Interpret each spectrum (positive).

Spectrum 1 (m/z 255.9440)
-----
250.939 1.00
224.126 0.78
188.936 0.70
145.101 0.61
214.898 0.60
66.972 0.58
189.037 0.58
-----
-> Likely inorganic or metal-containing ion. This scan alone may not settle the call. Confidence 0.78. Elutes at 6.6 min.

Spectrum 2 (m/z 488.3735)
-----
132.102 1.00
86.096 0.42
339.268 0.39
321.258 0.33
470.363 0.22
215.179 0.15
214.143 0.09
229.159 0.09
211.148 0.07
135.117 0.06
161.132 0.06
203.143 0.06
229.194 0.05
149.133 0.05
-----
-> [M+H-H2O]+ of C30H51NO5; a weak lead is leucinodeoxycholic acid, CC(C)CC(NC(=O)CCC(C)C1CCC2C3CCC4CC(O)CCC4(C)C3CC(O)C12C)C(=O)O or something close to it. Confidence 0.51. Elutes at 6.8 min.
Peak formulas, by exact mass: 470.363 = C30H48NO3+ | 339.268 = C24H35O+ | 229.194 = C17H25+ | 229.159 = C16H21O+ | 215.179 = C16H23+ | 214.143 = C11H20NO3+ | 211.148 = C16H19+ | 203.143 = C14H19O+ | 161.132 = C12H17+ | 149.133 = C11H17+ | 135.117 = C10H15+ | 132.102 = C6H14NO2+ | 86.096 = C5H12N+

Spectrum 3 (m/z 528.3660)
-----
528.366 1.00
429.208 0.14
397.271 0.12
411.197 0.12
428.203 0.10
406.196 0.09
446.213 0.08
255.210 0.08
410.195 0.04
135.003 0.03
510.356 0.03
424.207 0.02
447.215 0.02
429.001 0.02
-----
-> Ion formula C30H51NNaO5+; adduct and structure open. This ion alone may not settle the call. Elutes at 6.8 min.

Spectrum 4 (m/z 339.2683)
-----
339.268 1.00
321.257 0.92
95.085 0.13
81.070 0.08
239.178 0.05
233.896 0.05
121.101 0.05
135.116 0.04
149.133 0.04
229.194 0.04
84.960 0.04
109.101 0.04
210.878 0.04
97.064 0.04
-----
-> Best ion formula, uncertain: C24H35O+. Confidence 0.59. Elutes at 7.0 min.
Structure candidates, most likely first: CC12CCC(O)CC1=CC(O)C1C2CCC2(C)C(C3=CCCC3)CCC12 as [M+H-H2O]+ 0.10 | C#CCC(C)C1CC=C2C3=C(CCC21C)C1(C)CCC(O)CC1CC3 as [M+H]+ 0.07 | C=CC(=CC)C1=CCC2C3CC=C4CC(O)CCC4(C)C3CCC12C as [M+H]+ 0.03 | something else 0.80
Peak formulas, by exact mass: 339.268 = precursor | 321.257 = C24H33+ | 149.133 = C11H17+ | 135.116 = C10H15+ | 121.101 = C9H13+ | 109.101 = C8H13+ | 97.064 = C6H9O+ | 95.085 = C7H11+ | 81.070 = C6H9+

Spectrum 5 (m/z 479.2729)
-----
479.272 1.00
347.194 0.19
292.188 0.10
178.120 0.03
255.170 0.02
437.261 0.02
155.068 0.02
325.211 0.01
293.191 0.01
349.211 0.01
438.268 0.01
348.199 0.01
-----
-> Likely formula C23H40N2O7 ([M+Na]+, ion C23H40N2NaO7+). Confidence 0.81. Elutes at 7.1 min.
Peak formulas, by exact mass: 479.272 = precursor | 437.261 = C21H38N2NaO6+ | 347.194 = C17H28N2NaO4+ | 292.188 = C15H27NNaO3+ | 255.170 = C13H23N2O3+ | 178.120 = C9H17NNaO+ | 155.068 = C6H12NaO3+

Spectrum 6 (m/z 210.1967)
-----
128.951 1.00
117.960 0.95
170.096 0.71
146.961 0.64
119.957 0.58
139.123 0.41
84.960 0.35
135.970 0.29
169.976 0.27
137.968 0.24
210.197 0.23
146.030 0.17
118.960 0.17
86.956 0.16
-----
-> Best ion formula, uncertain: C12H24N3+. This spectrum alone may not be enough to confirm it. Some main peaks are unassigned, so the spectrum may be mixed. Elutes at 7.5 min.

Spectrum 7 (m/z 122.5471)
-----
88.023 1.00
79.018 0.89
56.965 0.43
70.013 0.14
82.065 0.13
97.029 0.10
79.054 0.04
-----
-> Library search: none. Formula: undetermined. Elutes at 7.5 min.

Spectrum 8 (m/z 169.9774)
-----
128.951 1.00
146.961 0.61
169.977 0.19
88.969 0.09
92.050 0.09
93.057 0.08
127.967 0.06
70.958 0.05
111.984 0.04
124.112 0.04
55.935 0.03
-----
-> Likely inorganic or metal-containing ion. Confidence 0.80. Elutes at 7.5 min.

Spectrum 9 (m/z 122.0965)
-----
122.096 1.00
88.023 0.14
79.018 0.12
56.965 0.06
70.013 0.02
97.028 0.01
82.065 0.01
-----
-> Best ion formula, uncertain: C8H12N+. This spectrum alone may not be enough to confirm it. Elutes at 7.5 min.

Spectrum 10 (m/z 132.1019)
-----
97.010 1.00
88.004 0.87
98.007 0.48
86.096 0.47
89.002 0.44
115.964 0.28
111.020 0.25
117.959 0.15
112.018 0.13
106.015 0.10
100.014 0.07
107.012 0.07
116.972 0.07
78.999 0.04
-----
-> Ion formula C6H14NO2+; adduct and structure open. Some main peaks are unassigned, so the spectrum may be mixed. Elutes at 7.6 min.

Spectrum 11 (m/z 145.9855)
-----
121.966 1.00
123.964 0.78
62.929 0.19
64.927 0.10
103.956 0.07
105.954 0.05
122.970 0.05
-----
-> Likely inorganic or metal-containing ion. Confidence 0.80. Elutes at 8.1 min.

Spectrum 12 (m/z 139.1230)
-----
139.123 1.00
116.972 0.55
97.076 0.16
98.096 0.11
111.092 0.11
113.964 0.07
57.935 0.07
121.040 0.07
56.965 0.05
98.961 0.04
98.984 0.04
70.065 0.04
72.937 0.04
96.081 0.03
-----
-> Ion formula C8H15N2+; adduct and structure open. Elutes at 8.2 min.

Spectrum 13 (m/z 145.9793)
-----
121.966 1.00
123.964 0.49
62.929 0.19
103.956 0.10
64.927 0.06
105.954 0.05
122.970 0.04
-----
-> Likely inorganic or metal-containing ion. Confidence 0.80. Elutes at 10.2 min.

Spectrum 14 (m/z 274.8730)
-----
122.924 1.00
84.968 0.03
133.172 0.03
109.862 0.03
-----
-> Likely inorganic or metal-containing ion. Confidence 0.65. Elutes at 11.9 min.

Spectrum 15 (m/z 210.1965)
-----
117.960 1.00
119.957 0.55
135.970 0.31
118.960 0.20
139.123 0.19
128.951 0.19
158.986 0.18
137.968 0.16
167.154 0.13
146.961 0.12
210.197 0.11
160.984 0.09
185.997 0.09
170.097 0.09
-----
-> Best ion formula, uncertain: C12H24N3+. This scan alone may not settle the call. Some main peaks are unassigned, so the spectrum may be mixed. Elutes at 12.0 min.

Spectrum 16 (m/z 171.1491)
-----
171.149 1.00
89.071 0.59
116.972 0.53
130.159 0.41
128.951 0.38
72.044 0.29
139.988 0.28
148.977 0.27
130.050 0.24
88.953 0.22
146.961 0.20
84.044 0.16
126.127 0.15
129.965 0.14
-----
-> Best ion formula, uncertain: C9H19N2O+. Elutes at 12.0 min.

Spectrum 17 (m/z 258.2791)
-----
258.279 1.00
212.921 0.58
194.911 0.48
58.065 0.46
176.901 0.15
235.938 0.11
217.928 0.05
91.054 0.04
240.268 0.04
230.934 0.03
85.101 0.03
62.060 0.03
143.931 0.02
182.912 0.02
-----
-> Best ion formula, uncertain: C16H36NO+. Elutes at 12.0 min.

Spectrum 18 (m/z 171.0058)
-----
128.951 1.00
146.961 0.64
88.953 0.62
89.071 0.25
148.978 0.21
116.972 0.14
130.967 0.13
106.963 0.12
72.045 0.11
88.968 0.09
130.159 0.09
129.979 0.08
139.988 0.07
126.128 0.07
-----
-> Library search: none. Formula: undetermined. Elutes at 12.1 min.

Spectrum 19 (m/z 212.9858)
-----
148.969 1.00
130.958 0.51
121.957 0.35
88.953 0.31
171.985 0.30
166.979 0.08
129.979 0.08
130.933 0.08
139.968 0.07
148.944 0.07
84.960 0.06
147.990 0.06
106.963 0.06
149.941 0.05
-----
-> Likely inorganic or metal-containing ion. Confidence 0.65. Elutes at 12.2 min.

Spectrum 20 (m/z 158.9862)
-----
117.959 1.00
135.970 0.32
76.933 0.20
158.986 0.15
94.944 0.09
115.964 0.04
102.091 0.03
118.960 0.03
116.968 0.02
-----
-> Likely inorganic or metal-containing ion. Confidence 0.80. Elutes at 12.2 min.

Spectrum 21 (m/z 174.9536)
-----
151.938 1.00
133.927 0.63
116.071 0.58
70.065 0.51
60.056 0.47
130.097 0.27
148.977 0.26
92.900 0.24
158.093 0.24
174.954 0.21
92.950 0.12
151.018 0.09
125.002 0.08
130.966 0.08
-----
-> Likely inorganic or metal-containing ion. This scan alone may not settle the call. Confidence 0.78. Elutes at 12.4 min.

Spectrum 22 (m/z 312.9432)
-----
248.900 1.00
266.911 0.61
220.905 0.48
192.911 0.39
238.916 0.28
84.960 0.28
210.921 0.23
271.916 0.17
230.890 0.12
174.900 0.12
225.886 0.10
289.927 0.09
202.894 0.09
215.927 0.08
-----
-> Likely inorganic or metal-containing ion. Confidence 0.80. Elutes at 12.6 min.

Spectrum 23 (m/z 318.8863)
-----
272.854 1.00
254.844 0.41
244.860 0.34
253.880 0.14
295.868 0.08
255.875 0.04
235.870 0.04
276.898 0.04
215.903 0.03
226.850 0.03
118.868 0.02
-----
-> Likely inorganic or metal-containing ion. Confidence 0.80. Elutes at 12.7 min.

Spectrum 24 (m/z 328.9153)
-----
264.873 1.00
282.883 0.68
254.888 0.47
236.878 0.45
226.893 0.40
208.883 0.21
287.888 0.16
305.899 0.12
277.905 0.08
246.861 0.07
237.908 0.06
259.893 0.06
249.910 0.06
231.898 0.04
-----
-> Likely inorganic or metal-containing ion. Confidence 0.80. Elutes at 12.7 min.

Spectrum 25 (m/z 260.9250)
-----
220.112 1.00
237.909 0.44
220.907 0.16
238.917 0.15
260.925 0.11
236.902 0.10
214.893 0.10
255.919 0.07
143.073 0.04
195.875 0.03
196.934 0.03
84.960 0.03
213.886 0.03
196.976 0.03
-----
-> Likely inorganic or metal-containing ion. Confidence 0.80. Elutes at 12.7 min.

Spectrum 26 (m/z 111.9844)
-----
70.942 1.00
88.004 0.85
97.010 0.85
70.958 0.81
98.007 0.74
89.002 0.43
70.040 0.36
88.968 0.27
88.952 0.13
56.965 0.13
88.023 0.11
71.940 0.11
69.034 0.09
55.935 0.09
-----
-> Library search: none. Formula: undetermined. Elutes at 12.9 min.

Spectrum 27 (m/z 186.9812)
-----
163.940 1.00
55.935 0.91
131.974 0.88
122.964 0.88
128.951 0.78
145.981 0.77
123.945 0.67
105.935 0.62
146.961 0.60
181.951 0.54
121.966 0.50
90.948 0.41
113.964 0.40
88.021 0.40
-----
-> Likely inorganic or metal-containing ion. Confidence 0.80. Elutes at 12.9 min.

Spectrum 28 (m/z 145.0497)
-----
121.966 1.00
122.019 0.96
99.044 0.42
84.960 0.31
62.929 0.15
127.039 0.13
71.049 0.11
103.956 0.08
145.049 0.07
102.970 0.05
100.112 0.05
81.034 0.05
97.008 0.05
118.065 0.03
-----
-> Ion formula C6H9O4+; adduct and structure open. Some main peaks are unassigned, so the spectrum may be mixed. Elutes at 13.4 min.

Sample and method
Source given for the study: Mammalia
MS platform: Q Exactive
Study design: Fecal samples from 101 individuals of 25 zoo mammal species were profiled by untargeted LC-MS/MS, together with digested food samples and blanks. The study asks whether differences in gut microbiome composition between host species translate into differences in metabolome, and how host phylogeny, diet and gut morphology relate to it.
This injection: extract: 50% methanol; material: in vitro digested food; method: LC-MS/MS, Q Exactive, DDA
Title: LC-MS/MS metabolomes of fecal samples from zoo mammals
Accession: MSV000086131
